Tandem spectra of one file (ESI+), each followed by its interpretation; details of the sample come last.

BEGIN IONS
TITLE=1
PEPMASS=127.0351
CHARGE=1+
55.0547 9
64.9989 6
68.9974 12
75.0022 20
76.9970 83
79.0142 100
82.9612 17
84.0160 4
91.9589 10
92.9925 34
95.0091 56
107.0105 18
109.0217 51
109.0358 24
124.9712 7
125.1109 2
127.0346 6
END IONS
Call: Likely magnesium adduct ion: MgC3H7N2O2+. Estimated probability 0.71. Observed at 18.1 min.

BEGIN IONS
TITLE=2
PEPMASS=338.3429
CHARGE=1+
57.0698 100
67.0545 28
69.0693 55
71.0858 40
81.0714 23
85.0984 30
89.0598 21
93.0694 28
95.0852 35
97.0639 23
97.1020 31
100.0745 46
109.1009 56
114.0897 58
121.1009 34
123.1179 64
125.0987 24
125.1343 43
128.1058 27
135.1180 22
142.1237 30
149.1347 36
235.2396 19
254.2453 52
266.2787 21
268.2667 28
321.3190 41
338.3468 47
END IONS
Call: Tentatively the lipid FA 22:1 amide (C22H43NO, [M+H]+). Observed at 17.4 min.

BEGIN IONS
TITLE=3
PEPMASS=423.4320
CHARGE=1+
57.0676 1
69.0716 1
71.0842 6
86.0962 5 C5H12N+
89.0572 3
99.0619 3
114.1303 3
125.1304 3
130.1592 35 C8H20N+
186.2195 2
239.1500 1
268.3006 42 C18H38N+
294.9196 2
295.1941 3
299.0125 1
343.2002 5
367.1965 2
368.1925 1
394.2101 2
423.4325 100 precursor
END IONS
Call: Best ion formula, uncertain: C27H55N2O+. Estimated probability 0.63. Observed at 17.8 min.

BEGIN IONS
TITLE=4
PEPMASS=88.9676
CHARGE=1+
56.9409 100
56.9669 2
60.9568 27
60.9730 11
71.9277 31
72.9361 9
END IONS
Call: Reads as inorganic or metal-containing ion. Estimated probability 0.80. Observed at 18.0 min.

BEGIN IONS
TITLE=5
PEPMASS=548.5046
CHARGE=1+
57.0685 8
71.0472 3
71.0837 4
107.0495 91 C7H7O+
108.0504 4
117.0850 2
121.0670 3
137.0098 3
149.0611 100 C9H9O2+
163.1105 18
167.0432 4
167.0700 76 C9H11O3+
168.0711 5
205.1240 7 C13H17O2+
282.9510 8
419.3492 19
517.2163 3
END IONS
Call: Tentatively Irganox 1076, CCCCCCCCCCCCCCCCCCOC(=O)CCc1cc(C(C)(C)C)c(O)c(C(C)(C)C)c1 or a related isomer (C35H62O3, [M+NH4]+). Estimated probability 0.67. Observed at 17.0 min.
Chance of each structure for C35H62O3 [M+NH4]+: Irganox 1076, CCCCCCCCCCCCCCCCCCOC(=O)CCc1cc(C(C)(C)C)c(O)c(C(C)(C)C)c1 67% | other 33%

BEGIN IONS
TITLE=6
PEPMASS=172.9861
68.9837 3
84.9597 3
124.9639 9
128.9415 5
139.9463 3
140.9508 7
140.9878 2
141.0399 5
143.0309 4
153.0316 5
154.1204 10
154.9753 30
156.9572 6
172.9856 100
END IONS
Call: Reads as inorganic or metal-containing ion. A better scan would help confirm this. Estimated probability 0.77. Observed at 18.3 min.

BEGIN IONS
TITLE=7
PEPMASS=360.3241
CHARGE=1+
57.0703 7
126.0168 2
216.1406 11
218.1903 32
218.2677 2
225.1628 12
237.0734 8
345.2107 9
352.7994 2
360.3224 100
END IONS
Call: Best ion formula, uncertain: C22H43NNaO+. Another ion of the same compound would help confirm this. Observed at 17.0 min.

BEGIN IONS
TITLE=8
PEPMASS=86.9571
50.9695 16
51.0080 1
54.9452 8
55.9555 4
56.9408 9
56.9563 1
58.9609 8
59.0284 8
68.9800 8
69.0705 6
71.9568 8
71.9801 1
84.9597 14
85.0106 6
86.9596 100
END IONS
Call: Neutral losses: CO to 58.9609. No formula scored well. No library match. Observed at 18.2 min.

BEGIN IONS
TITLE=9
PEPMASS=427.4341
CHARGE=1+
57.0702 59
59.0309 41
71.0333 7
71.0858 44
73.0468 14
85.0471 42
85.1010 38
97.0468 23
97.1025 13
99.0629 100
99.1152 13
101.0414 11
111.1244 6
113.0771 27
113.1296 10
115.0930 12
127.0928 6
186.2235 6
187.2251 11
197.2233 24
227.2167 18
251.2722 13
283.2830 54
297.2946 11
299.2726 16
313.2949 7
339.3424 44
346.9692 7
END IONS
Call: No formula scored well. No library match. Observed at 16.8 min.

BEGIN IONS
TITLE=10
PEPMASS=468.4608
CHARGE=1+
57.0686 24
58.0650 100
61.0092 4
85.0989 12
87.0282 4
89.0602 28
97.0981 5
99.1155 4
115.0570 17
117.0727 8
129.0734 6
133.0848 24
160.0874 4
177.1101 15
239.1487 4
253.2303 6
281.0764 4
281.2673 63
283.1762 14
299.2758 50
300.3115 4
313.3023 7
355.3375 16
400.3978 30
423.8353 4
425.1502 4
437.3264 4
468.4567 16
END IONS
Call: Neutral losses: C5H8 to 400.3978. No formula scored well. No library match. Observed at 17.6 min.

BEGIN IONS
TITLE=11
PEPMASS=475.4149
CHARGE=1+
57.0708 14 C4H9+
71.0865 8 C5H11+
85.1035 3
99.1189 6
107.0492 100 C7H7O+
108.0532 4
121.0645 7 C8H9O+
149.0603 50 C9H9O2+
163.1124 17 C11H15O+
167.0682 9
197.0845 3
205.1208 4
347.1714 6
379.1633 2
385.1956 2
394.0098 2
403.2412 4
END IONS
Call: Tentatively octadecyl 3-(3-tert-butyl-4-hydroxyphenyl)propanoate, CCCCCCCCCCCCCCCCCCOC(=O)CCc1ccc(O)c(C(C)(C)C)c1 or a related isomer (C31H54O3, [M+H]+). Estimated probability 0.52. Observed at 17.4 min.
Chance of each structure for C31H54O3 [M+H]+: octadecyl 3-(3-tert-butyl-4-hydroxyphenyl)propanoate, CCCCCCCCCCCCCCCCCCOC(=O)CCc1ccc(O)c(C(C)(C)C)c1 33% | octadecyl 3-(3-butyl-4-hydroxyphenyl)propanoate, CCCCCCCCCCCCCCCCCCOC(=O)CCc1ccc(O)c(CCCC)c1 5% | octadecyl 3-(2-tert-butyl-4-hydroxyphenyl)propanoate, CCCCCCCCCCCCCCCCCCOC(=O)CCc1ccc(O)cc1C(C)(C)C 3% | other 59%

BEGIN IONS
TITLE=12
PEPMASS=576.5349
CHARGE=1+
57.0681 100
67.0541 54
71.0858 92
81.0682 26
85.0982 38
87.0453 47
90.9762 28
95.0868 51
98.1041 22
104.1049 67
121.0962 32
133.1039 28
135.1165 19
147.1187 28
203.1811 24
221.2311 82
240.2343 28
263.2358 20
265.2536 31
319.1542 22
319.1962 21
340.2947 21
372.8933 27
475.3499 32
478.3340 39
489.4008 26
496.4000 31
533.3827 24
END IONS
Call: No formula scored well. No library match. Observed at 17.1 min.

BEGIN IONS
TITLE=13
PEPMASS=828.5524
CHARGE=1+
71.0704 2
77.0394 3
86.0956 21 C5H12N+
107.0816 2
109.1007 3
146.9827 21 C2H5NaO4P+
175.1098 6 C10H16NaO+
201.1610 6
375.2442 3
481.2090 3
504.3419 6
572.3126 4
623.5034 8
624.1658 3
624.5032 3
645.4836 100
646.4826 6
647.2247 3
724.4889 3
769.4770 87 C43H71NaO8P+
770.4880 7
782.5433 4 C45H78NNaO6P+
828.5502 99 precursor
END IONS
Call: Ion C46H80NNaO8P+, likely [M+Na]+ of C46H80NO8P; structure open. Class: Glycerophospholipids. Estimated probability 0.86. Observed at 17.0 min.

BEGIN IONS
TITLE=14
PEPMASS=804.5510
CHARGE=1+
105.0725 5
146.9807 45 C2H5NaO4P+
184.0731 49
252.0559 3
313.2747 6 C19H37O3+
317.1871 4
324.0847 5
415.2203 6
443.2519 6
462.3993 4
478.3276 26
479.3300 4
506.3490 4
524.3062 5
553.7670 5
599.5013 12
620.4550 3
621.4847 100
622.4877 4
627.5314 6
652.8726 13
726.9965 5
745.4755 88 C41H71NaO8P+
746.4745 4 C40H70NNaO8P+
748.0042 3
754.5212 6
758.2850 3
804.5515 93 precursor
END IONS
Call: Ion C44H80NNaO8P+, likely [M+Na]+ of C44H80NO8P; structure open. Estimated probability 0.89. Observed at 17.6 min.

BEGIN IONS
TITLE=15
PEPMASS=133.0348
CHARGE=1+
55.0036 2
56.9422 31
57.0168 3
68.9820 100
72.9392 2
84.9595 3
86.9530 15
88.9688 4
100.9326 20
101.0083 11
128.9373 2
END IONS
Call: Likely magnesium adduct ion: MgC3H9O4+. Estimated probability 0.74. Observed at 18.0 min.

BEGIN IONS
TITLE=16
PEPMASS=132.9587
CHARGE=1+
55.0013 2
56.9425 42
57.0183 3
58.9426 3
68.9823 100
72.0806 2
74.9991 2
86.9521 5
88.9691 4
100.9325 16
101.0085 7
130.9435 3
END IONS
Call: Reads as inorganic or metal-containing ion. Estimated probability 0.80. Observed at 17.9 min.

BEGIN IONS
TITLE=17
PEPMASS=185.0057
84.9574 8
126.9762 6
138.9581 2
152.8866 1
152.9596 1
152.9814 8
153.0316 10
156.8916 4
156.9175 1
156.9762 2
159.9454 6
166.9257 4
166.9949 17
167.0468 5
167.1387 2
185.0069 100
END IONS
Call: Best ion formula, uncertain: C5H6NaO6+. A better scan would help confirm this. Observed at 18.3 min.

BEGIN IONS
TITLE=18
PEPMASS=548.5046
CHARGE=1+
57.0702 21 C4H9+
71.0840 12
85.1007 16 C6H13+
104.1024 5
107.0497 75 C7H7O+
121.0638 10 C8H9O+
149.0603 100 C9H9O2+
163.1126 11 C11H15O+
167.0712 55 C9H11O3+
177.1283 3
203.1391 3
205.1194 3
253.2843 3
299.7433 3
385.9398 3
419.3549 10 C27H47O3+
499.0402 4
513.4203 4
516.7033 5
END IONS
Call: Tentatively Irganox 1076, CCCCCCCCCCCCCCCCCCOC(=O)CCc1cc(C(C)(C)C)c(O)c(C(C)(C)C)c1 or a related isomer (C35H62O3, [M+NH4]+). Estimated probability 0.68. Observed at 18.1 min.
Chance of each structure for C35H62O3 [M+NH4]+: Irganox 1076, CCCCCCCCCCCCCCCCCCOC(=O)CCc1cc(C(C)(C)C)c(O)c(C(C)(C)C)c1 68% | other 32%

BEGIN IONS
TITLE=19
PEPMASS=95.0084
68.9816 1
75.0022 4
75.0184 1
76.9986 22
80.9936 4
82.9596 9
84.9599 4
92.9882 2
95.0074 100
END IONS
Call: Neutral losses: H2O to 76.9986, HF to 75.0022. No formula scored well. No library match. Observed at 18.1 min.

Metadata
Mass spectrometer: 6545 Q-TOF LC/MS
This injection: run type: blank
Project: Untargeted metabolomics of mice BALF (treatment of ARDS with EVs)
